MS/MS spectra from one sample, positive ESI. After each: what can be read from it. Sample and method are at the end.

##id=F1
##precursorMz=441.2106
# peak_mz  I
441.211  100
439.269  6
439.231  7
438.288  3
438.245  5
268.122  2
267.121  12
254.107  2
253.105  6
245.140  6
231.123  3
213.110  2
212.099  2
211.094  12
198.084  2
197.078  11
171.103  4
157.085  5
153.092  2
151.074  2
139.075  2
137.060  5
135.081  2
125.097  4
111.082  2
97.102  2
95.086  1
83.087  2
Ion formula probably C20H34NaO9+. It comes off at 5.2 min.
Annotated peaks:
  441.211 C20H34NaO9+ precursor
  253.105 C11H18NaO5+ (loss of C9H16O4)
  245.140 C12H21O5+ (loss of C8H13NaO4)
  213.110 C9H18NaO4+
  211.094 C9H16NaO4+
  197.078 C8H14NaO4+
  171.103 C9H15O3+
  153.092 C9H13O2+
  139.075 C8H11O2+
  137.060 C8H9O2+
  135.081 C9H11O+
  125.097 C8H13O+
  111.082 C7H11O+
  97.102 C7H13+
  95.086 C7H11+
  83.087 C6H11+

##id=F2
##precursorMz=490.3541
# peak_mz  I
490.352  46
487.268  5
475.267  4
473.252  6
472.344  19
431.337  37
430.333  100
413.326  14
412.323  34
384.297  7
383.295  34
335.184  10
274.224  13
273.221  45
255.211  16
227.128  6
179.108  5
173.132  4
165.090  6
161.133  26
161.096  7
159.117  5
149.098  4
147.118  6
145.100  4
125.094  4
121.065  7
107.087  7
Likely formula C29H47NO5 ([M+H]+, ion C29H48NO5+). A better scan would help confirm this. Confidence 0.71. It comes off at 5.2 min.
Chance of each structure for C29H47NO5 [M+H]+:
  CC(=O)OC1CC(CO)CNC12OC1CC3C4CCC5CC(O)CCC5(C)C4CCC3(C)C1C2C (in silico): 0.11
  other: 0.89
Annotated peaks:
  490.352 C29H48NO5+ precursor
  472.344 C29H46NO4+ (loss of H2O)
  430.333 C27H44NO3+ (loss of C2H4O2)
  412.323 C27H42NO2+ (loss of C2H6O3)
  383.295 C26H39O2+ (loss of C3H9NO3)
  335.184 C19H27O5+ (loss of C10H21N)
  273.221 C19H29O+
  255.211 C19H27+
  227.128 C12H19O4+
  179.108 C11H15O2+
  173.132 C13H17+
  165.090 C10H13O2+
  161.133 C12H17+
  161.096 C11H13O+
  159.117 C12H15+
  149.098 C10H13O+
  147.118 C11H15+
  145.100 C11H13+
  121.065 C8H9O+
  107.087 C8H11+

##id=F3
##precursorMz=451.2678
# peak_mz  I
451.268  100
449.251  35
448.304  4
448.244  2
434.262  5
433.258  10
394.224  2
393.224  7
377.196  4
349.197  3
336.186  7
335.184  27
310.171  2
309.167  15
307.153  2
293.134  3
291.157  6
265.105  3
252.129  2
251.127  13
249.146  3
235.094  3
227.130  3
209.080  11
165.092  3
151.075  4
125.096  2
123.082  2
Ion formula probably C23H40NaO7+. Confidence 0.59. It comes off at 5.2 min.
Annotated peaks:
  451.268 C23H40NaO7+ precursor
  433.258 C23H38NaO6+ (loss of H2O)
  377.196 C19H30NaO6+ (loss of C4H10O)
  349.197 C18H30NaO5+ (loss of C5H10O2)
  335.184 C17H28NaO5+ (loss of C6H12O2)
  307.153 C15H24NaO5+ (loss of C8H16O2)
  293.134 C14H22NaO5+ (loss of C9H18O2)
  291.157 C15H24NaO4+ (loss of C8H16O3)
  265.105 C12H18NaO5+ (loss of C11H22O2)
  249.146 C13H22NaO3+
  235.094 C11H16NaO4+
  227.130 C12H19O4+
  165.092 C10H13O2+
  125.096 C8H13O+
  123.082 C8H11O+

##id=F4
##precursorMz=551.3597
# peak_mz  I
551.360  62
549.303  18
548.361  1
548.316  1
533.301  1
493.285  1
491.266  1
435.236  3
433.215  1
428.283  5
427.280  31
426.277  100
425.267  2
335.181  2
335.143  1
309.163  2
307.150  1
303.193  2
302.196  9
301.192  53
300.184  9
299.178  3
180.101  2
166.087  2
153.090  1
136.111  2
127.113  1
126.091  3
Ion formula probably C32H47N4O4+. Confidence 0.50. It comes off at 5.2 min.
Annotated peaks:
  551.360 C32H47N4O4+ precursor
  301.192 C18H25N2O2+

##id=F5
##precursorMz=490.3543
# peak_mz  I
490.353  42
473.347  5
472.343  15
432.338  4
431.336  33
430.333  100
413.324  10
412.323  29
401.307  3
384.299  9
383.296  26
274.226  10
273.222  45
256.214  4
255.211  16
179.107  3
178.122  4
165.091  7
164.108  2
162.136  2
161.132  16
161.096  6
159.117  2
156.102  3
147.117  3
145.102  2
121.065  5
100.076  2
Likely formula C29H47NO5 ([M+H]+, ion C29H48NO5+). A better scan would help confirm this. Confidence 0.88. It comes off at 5.2 min.
Chance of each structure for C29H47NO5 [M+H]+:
  CC(=O)OC1CC(CO)CNC12OC1CC3C4CCC5CC(O)CCC5(C)C4CCC3(C)C1C2C (in silico): 0.14
  other: 0.86
Annotated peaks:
  490.353 C29H48NO5+ precursor
  472.343 C29H46NO4+ (loss of H2O)
  430.333 C27H44NO3+ (loss of C2H4O2)
  412.323 C27H42NO2+ (loss of C2H6O3)
  383.296 C26H39O2+ (loss of C3H9NO3)
  273.222 C19H29O+
  255.211 C19H27+
  178.122 C11H16NO+
  165.091 C10H13O2+
  161.132 C12H17+
  161.096 C11H13O+
  121.065 C8H9O+

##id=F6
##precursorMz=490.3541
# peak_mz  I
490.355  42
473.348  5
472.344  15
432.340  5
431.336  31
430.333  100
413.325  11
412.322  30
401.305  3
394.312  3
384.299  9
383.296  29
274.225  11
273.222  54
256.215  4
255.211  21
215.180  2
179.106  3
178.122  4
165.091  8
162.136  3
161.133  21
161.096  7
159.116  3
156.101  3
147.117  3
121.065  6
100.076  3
Likely formula C29H47NO5 ([M+H]+, ion C29H48NO5+). Likely class: Steroids and steroid derivatives. A better scan would help confirm this. Confidence 0.88. It comes off at 5.2 min.
Chance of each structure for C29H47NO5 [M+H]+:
  CC(=O)OC1CC(CO)CNC12OC1CC3C4CCC5CC(O)CCC5(C)C4CCC3(C)C1C2C (in silico): 0.14
  other: 0.86
Annotated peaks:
  490.355 C29H48NO5+ precursor
  472.344 C29H46NO4+ (loss of H2O)
  430.333 C27H44NO3+ (loss of C2H4O2)
  412.322 C27H42NO2+ (loss of C2H6O3)
  383.296 C26H39O2+ (loss of C3H9NO3)
  273.222 C19H29O+
  255.211 C19H27+
  178.122 C11H16NO+
  165.091 C10H13O2+
  161.133 C12H17+
  161.096 C11H13O+
  121.065 C8H9O+

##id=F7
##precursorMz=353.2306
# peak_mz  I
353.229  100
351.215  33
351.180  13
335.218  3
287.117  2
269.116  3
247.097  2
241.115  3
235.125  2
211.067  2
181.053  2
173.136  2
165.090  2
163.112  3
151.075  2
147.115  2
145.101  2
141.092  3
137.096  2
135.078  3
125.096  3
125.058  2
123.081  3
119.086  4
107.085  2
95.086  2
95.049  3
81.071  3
The ion is C18H34NaO5+. A better scan would help confirm this. It comes off at 5.3 min.

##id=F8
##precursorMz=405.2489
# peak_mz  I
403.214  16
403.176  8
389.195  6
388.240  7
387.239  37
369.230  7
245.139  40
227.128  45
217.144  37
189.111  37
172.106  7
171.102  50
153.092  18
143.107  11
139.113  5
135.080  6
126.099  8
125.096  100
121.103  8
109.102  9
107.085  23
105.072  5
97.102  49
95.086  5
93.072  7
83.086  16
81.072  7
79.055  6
Ion formula probably C20H37O8+. It comes off at 5.3 min.
Annotated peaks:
  387.239 C20H35O7+ (loss of H2O)
  369.230 C20H33O6+ (loss of 2 H2O)
  245.139 C12H21O5+ (loss of C8H16O3)
  227.128 C12H19O4+ (loss of C8H18O4)
  217.144 C11H21O4+ (loss of C9H16O4)
  189.111 C9H17O4+
  171.102 C9H15O3+
  153.092 C9H13O2+
  143.107 C8H15O2+
  139.113 C9H15O+
  135.080 C9H11O+
  125.096 C8H13O+
  121.103 C9H13+
  109.102 C8H13+
  107.085 C8H11+
  97.102 C7H13+
  95.086 C7H11+
  93.072 C7H9+
  83.086 C6H11+
  81.072 C6H9+
  79.055 C6H7+

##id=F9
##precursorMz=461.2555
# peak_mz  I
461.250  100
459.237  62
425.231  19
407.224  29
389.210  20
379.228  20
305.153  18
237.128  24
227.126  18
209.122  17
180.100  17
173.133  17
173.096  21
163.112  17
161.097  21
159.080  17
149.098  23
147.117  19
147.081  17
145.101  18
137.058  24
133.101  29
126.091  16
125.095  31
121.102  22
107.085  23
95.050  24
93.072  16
Ion formula probably C26H37O7+. A better scan would help confirm this. Confidence 0.86. It comes off at 5.3 min.
Chance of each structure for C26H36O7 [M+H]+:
  Tridesacetoxykhivorin, CC1(C)C(O)CC(O)C2(C)C1CC(O)C1(C)C2CCC2(C)C(c3ccoc3)OC(=O)C3OC321: 0.11
  CC1(C)C(O)CC(O)C2(C)C1CC(=O)C1(C)C2CCC2(C)C(c3ccoc3)OC(=O)CC21O: 0.03
  other: 0.86
Annotated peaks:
  461.250 C26H37O7+ precursor
  425.231 C26H33O5+ (loss of 2 H2O)
  407.224 C26H31O4+ (loss of 3 H2O)
  389.210 C26H29O3+ (loss of H8O4)
  379.228 C25H31O3+ (loss of CH6O4)
  237.128 C17H17O+
  227.126 C12H19O4+
  173.133 C13H17+
  173.096 C12H13O+
  163.112 C11H15O+
  161.097 C11H13O+
  159.080 C11H11O+
  149.098 C10H13O+
  147.117 C11H15+
  147.081 C10H11O+
  145.101 C11H13+
  133.101 C10H13+
  125.095 C8H13O+
  121.102 C9H13+
  107.085 C8H11+
  95.050 C6H7O+
  93.072 C7H9+

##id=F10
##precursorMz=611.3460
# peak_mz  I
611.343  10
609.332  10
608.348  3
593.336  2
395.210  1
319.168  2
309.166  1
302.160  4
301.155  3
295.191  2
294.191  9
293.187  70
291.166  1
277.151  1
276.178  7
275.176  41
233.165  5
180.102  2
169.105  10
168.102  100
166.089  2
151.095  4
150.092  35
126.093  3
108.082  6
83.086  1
Likely formula C33H46N4O7 ([M+H]+, ion C33H47N4O7+). Confidence 0.84. It comes off at 5.3 min.
Annotated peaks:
  611.343 C33H47N4O7+ precursor
  293.187 C16H25N2O3+
  275.176 C16H23N2O2+
  233.165 C14H21N2O+
  168.102 C9H14NO2+
  150.092 C9H12NO+
  108.082 C7H10N+

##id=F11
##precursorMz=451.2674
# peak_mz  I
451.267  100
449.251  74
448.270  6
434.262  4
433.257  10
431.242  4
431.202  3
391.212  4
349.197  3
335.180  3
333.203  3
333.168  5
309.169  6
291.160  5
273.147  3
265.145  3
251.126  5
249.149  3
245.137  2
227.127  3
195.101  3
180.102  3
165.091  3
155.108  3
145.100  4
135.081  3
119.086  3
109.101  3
Ion formula probably C23H40NaO7+. A better scan would help confirm this. It comes off at 5.3 min.

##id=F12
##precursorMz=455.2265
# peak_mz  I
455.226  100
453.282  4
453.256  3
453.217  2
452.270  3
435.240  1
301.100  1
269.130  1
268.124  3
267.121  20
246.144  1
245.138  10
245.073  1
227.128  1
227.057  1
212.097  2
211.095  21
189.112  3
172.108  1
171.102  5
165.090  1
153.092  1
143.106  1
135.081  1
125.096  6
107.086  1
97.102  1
Ion formula probably C21H36NaO9+. A better scan would help confirm this. Confidence 0.82. It comes off at 5.4 min.
Annotated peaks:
  455.226 C21H36NaO9+ precursor
  227.057 C10H11O6+
  189.112 C9H17O4+
  171.102 C9H15O3+
  125.096 C8H13O+
  97.102 C7H13+

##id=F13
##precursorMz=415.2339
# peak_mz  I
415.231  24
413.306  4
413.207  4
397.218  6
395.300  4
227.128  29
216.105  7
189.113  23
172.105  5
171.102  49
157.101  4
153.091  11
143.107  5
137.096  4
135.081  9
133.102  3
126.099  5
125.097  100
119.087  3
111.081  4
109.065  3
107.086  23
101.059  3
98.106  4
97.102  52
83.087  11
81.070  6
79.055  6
Ion formula probably C21H35O8+. Confidence 0.67. It comes off at 5.4 min.
Annotated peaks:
  415.231 C21H35O8+ precursor
  227.128 C12H19O4+ (loss of C9H16O4)
  189.113 C9H17O4+
  171.102 C9H15O3+
  157.101 C12H13+
  153.091 C9H13O2+
  143.107 C8H15O2+
  137.096 C9H13O+
  135.081 C9H11O+
  125.097 C8H13O+
  111.081 C7H11O+
  107.086 C8H11+
  97.102 C7H13+
  83.087 C6H11+
  81.070 C6H9+
  79.055 C6H7+

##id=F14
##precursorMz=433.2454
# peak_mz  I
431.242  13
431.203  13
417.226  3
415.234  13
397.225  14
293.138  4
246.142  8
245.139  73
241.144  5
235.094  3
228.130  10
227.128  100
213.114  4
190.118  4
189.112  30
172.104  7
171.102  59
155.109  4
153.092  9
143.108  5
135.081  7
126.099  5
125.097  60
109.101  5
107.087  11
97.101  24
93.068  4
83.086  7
Ion formula probably C21H37O9+. It comes off at 5.4 min.
Annotated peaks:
  415.234 C21H35O8+ (loss of H2O)
  397.225 C21H33O7+ (loss of 2 H2O)
  245.139 C12H21O5+ (loss of C9H16O4)
  241.144 C13H21O4+ (loss of C8H16O5)
  227.128 C12H19O4+
  189.112 C9H17O4+
  171.102 C9H15O3+
  153.092 C9H13O2+
  143.108 C8H15O2+
  135.081 C9H11O+
  125.097 C8H13O+
  109.101 C8H13+
  107.087 C8H11+
  97.101 C7H13+
  83.086 C6H11+

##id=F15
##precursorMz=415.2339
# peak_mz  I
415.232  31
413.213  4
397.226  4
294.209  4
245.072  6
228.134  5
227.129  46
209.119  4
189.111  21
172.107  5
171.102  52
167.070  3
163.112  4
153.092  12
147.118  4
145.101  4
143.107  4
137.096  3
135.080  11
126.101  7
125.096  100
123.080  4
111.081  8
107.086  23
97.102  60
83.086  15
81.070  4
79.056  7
Ion formula probably C21H35O8+. Confidence 0.67. It comes off at 5.5 min.
Annotated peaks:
  415.232 C21H35O8+ precursor
  397.226 C21H33O7+ (loss of H2O)
  227.129 C12H19O4+ (loss of C9H16O4)
  189.111 C9H17O4+
  171.102 C9H15O3+
  153.092 C9H13O2+
  145.101 C11H13+
  135.080 C9H11O+
  125.096 C8H13O+
  123.080 C8H11O+
  111.081 C7H11O+
  107.086 C8H11+
  97.102 C7H13+
  83.086 C6H11+
  79.056 C6H7+

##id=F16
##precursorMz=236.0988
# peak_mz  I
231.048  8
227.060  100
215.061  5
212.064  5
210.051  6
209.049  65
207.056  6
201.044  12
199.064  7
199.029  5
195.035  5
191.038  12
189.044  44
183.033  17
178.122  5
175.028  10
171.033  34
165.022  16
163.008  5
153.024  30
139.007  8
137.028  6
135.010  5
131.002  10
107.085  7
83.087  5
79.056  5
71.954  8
Probably not a sample metabolite as such: calcium adduct ion, CaC8H22NO2S+. Confidence 0.66. It comes off at 5.5 min.

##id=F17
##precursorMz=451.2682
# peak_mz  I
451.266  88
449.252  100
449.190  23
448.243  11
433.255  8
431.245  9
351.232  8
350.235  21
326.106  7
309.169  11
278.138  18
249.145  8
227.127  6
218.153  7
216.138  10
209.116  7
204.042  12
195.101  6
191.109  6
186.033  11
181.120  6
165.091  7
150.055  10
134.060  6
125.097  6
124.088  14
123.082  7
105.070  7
Ion formula probably C23H40NaO7+. A better scan would help confirm this. It comes off at 5.5 min.

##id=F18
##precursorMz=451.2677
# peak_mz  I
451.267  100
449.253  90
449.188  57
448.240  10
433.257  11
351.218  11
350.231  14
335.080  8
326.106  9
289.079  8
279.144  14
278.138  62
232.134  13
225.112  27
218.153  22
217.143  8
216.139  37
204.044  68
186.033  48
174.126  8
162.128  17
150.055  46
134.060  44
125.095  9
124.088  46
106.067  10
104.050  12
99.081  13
Ion formula probably C23H40NaO7+. A better scan would help confirm this. It comes off at 5.5 min.

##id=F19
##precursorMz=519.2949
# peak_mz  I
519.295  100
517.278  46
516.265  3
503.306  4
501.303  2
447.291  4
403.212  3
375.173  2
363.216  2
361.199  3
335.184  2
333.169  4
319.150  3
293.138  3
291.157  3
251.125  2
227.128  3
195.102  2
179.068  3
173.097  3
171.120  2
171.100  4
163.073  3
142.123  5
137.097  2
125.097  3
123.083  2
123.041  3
Ion formula probably C27H44NaO8+. A better scan would help confirm this. It comes off at 5.5 min.

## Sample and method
Species: Homo sapiens
Acquired on: maXis
Preparation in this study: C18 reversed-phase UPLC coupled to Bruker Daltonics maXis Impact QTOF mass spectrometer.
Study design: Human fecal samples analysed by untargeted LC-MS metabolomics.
Material: feces
Method: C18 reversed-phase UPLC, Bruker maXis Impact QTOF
Dataset: ONR - Human- QTOF
